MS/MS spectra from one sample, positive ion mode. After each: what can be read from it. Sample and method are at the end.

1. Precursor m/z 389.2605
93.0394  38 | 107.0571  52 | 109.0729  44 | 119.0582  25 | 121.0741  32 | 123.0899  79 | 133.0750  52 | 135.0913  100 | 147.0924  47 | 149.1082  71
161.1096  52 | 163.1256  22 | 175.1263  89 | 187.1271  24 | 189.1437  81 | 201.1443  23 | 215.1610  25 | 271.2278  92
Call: By mass alone: 135.0913 C8H11N2+. No formula scored well. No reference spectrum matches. Retention 5.9 min.

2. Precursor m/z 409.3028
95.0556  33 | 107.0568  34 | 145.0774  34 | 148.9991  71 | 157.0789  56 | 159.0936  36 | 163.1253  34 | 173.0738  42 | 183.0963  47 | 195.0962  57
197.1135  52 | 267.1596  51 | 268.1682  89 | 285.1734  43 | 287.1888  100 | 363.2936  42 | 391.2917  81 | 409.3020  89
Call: Losses from the precursor: H2O to 391.2917. No formula scored well. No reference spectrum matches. Retention 5.9 min.

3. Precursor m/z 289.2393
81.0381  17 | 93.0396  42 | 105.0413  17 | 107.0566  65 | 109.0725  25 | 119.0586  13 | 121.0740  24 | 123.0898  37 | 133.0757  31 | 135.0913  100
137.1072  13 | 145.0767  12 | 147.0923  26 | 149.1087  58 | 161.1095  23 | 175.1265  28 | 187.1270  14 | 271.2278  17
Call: Losses from the precursor: H2O to 271.2278. By mass alone: 137.1072 C8H13N2+, 135.0913 C8H11N2+, 133.0757 C8H9N2+. No formula scored well. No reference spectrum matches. Retention 6.0 min.

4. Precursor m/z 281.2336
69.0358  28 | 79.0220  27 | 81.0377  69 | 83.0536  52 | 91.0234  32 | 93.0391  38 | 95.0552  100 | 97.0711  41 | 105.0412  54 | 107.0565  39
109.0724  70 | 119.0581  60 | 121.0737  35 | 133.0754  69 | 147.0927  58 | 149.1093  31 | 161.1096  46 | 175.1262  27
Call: No formula scored well. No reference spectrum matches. Retention 6.0 min.

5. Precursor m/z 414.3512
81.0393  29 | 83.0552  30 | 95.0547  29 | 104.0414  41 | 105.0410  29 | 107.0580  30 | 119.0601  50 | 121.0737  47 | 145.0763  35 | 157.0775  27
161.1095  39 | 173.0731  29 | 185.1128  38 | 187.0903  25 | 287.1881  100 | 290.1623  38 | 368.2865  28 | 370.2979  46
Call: By mass alone: 145.0763 C9H9N2+, 119.0601 C7H7N2+. No formula scored well. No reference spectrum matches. Retention 6.1 min.

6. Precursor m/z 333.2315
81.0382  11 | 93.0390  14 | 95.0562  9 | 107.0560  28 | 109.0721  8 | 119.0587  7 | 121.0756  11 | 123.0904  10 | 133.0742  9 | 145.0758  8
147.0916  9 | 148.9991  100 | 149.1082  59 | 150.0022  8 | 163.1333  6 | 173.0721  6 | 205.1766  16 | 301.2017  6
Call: By mass alone: 147.0916 C9H11N2+, 145.0758 C9H9N2+, 121.0756 C7H9N2+. No formula scored well. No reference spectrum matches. Retention 6.1 min.

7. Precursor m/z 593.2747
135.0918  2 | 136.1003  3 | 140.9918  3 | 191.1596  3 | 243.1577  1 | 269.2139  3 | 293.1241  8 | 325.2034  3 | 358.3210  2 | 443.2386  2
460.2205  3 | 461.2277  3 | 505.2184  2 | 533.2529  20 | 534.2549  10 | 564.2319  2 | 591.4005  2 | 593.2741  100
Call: Losses from the precursor: C2H4O2 to 533.2529. By mass alone: 135.0918 C8H11N2+. No formula scored well. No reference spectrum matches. Retention 6.1 min.

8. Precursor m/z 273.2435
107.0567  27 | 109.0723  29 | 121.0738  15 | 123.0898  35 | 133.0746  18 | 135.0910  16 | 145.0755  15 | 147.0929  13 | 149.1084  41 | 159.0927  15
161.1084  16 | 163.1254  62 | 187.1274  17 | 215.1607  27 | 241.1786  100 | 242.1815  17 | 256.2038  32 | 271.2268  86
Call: Tentative composition C16H33O3+. Much of the strong signal is not assigned to this ion. Retention 6.2 min.

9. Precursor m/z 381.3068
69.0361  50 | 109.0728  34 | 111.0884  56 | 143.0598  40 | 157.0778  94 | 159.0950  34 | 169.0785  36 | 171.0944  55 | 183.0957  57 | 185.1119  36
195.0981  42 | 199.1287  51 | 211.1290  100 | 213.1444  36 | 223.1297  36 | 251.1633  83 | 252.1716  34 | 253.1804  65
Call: By mass alone: 143.0598 C9H7N2+. No formula scored well. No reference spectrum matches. Retention 6.4 min.

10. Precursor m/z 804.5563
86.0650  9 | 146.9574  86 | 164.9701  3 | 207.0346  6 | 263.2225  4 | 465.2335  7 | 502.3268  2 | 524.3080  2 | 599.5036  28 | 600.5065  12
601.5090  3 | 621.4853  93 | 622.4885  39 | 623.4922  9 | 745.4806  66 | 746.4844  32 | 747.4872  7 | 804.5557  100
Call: A weak lead: PC 36:4, C44H80NO8P, [M+Na]+. A better scan would help confirm this. Retention 6.5 min.
Peak assignments: 804.5557 C44H80NNaO8P+ (precursor) | 745.4806 C41H71NaO8P+ (C3H9N lost) | 263.2225 C14H31O4+

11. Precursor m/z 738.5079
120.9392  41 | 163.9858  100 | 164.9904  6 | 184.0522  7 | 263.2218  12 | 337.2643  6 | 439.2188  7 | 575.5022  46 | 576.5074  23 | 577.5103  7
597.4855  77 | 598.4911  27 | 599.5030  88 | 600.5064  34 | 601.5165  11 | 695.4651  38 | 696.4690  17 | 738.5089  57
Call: Tentative composition C41H73NO8P+. A better scan would help confirm this. Retention 6.6 min.

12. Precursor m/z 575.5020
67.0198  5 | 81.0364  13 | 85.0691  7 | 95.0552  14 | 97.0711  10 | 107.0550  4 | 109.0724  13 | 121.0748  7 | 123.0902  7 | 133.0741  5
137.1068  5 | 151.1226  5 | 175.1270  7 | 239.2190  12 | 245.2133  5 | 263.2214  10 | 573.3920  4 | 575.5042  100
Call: By mass alone: 151.1226 C9H15N2+, 137.1068 C8H13N2+. No formula scored well. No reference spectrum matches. Retention 6.7 min.

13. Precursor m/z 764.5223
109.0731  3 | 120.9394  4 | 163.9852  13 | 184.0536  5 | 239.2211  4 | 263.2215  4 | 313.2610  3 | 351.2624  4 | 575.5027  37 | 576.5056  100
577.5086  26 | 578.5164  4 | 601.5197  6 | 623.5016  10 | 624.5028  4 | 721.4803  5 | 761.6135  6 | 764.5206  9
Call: Likely the lipid PE 36:3 (C41H76NO8P, [M+Na]+). Another ion of the same compound would help confirm this. Retention 6.8 min.
Peak assignments: 764.5206 C41H76NNaO8P+ (precursor) | 721.4803 C39H71NaO8P+ (C2H5N lost) | 263.2215 C14H31O4+

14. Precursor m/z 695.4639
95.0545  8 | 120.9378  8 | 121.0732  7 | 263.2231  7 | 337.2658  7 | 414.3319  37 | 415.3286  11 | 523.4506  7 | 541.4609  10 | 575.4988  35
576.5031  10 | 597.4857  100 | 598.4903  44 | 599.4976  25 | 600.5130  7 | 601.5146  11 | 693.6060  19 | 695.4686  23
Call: Likely formula C37H69O8P ([M+Na]+, ion C37H69NaO8P+). Retention 6.9 min.
Peak assignments: 695.4686 C37H69NaO8P+ (precursor) | 597.4857 C37H66NaO4+ (H3PO4 lost) | 575.4988 C35H68NaO4+ | 263.2231 C14H31O4+

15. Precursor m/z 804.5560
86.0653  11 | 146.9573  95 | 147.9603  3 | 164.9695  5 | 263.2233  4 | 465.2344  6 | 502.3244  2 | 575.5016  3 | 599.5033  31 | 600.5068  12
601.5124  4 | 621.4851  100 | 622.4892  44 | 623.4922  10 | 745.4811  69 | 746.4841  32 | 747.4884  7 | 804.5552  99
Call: A weak lead: PC 36:4, C44H80NO8P, [M+Na]+. A better scan would help confirm this. Retention 7.0 min.
Peak assignments: 804.5552 C44H80NNaO8P+ (precursor) | 745.4811 C41H71NaO8P+ (C3H9N lost)

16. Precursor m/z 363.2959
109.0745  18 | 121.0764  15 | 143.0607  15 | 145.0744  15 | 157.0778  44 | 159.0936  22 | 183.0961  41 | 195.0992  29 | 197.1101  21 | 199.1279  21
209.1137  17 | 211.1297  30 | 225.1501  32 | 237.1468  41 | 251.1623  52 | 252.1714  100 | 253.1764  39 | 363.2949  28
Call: By mass alone: 143.0607 C9H7N2+, 121.0764 C7H9N2+. No formula scored well. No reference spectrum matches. Retention 7.0 min.

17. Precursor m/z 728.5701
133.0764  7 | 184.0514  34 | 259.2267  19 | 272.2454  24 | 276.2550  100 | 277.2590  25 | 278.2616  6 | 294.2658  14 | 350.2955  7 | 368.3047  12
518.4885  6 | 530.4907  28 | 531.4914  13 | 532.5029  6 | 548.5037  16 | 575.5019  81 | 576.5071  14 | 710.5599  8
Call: Tentative composition C41H78NO9+. Retention 7.1 min.
Peak assignments: 710.5599 C41H76NO8+ (H2O lost) | 575.5019 C37H67O4+ | 548.5037 C35H66NO3+ | 259.2267 C15H31O3+ | 184.0514 C12H8O2+•

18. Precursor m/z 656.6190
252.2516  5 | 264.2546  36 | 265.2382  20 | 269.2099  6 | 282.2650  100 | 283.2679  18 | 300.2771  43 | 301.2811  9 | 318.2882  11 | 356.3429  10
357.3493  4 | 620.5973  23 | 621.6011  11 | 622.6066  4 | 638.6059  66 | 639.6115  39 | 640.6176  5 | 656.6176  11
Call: Tentative composition C40H82NO5+. Much of the strong signal is not assigned to this ion. Retention 7.1 min.

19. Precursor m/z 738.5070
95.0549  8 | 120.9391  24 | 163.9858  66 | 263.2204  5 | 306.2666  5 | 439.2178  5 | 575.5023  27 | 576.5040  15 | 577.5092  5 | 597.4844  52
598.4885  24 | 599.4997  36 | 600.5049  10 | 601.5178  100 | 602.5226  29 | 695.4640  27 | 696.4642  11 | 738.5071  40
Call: Tentative composition C41H73NO8P+. A better scan would help confirm this. Retention 7.2 min.

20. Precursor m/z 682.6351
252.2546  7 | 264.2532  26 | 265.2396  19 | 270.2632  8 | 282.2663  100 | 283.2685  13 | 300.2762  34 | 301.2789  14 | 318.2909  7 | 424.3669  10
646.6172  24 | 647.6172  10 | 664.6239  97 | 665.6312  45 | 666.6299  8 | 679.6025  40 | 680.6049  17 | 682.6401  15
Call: Tentative composition C42H84NO5+. Much of the strong signal is not assigned to this ion. Retention 7.2 min.

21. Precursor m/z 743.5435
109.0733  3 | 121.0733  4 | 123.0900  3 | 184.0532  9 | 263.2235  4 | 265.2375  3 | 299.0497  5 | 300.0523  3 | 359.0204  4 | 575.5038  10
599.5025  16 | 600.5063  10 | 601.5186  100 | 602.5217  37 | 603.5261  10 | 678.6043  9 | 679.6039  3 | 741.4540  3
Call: Ion formula C41H77NO8P+; adduct and structure open. What was isolated is the M+1 isotope of that ion. Retention 7.3 min.

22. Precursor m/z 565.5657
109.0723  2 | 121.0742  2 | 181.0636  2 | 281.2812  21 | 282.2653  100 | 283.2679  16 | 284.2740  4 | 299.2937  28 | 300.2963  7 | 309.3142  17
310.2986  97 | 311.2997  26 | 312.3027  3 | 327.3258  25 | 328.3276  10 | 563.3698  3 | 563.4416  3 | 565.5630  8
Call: Tentative formulas, best first: C36H73N2O2+ 0.15. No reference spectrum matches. Retention 7.4 min.

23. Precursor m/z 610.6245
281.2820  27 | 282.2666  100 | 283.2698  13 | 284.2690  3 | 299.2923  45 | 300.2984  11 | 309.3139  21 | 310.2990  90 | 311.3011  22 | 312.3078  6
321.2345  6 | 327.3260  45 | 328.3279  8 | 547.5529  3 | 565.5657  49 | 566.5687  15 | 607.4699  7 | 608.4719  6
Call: Losses from the precursor: C2H7N to 565.5657. Tentative formulas, best first: C38H80N3O2+ 0.30. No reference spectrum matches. Retention 7.4 min.

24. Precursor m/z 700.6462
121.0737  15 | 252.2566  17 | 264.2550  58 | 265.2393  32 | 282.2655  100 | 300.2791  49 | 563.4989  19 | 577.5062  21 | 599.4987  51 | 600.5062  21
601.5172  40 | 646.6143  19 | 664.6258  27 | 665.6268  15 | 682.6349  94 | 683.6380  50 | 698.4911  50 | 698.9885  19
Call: Losses from the precursor: H2O to 682.6349, 2 H2O to 664.6258, 3 H2O to 646.6143. No formula scored well. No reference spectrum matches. Retention 7.6 min.

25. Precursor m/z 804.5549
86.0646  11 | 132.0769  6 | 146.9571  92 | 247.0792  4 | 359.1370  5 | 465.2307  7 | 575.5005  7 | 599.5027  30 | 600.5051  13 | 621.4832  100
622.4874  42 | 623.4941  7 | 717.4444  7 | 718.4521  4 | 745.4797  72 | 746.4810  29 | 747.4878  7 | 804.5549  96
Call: A weak lead: PC 36:4, C44H80NO8P, [M+Na]+. A better scan would help confirm this. Retention 7.6 min.
Peak assignments: 804.5549 C44H80NNaO8P+ (precursor) | 745.4797 C41H71NaO8P+ (C3H9N lost) | 717.4444 C39H67NaO8P+ (C5H13N lost) | 359.1370 C18H25NaO4P+

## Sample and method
Organism: Atheniella aurantiidisca
Instrument: impact HD
Material: mushroom fruiting body tissue
Extract: methanol
Setting: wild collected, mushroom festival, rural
Data set: Mount Pisgah Mushrooms 2019 Samples
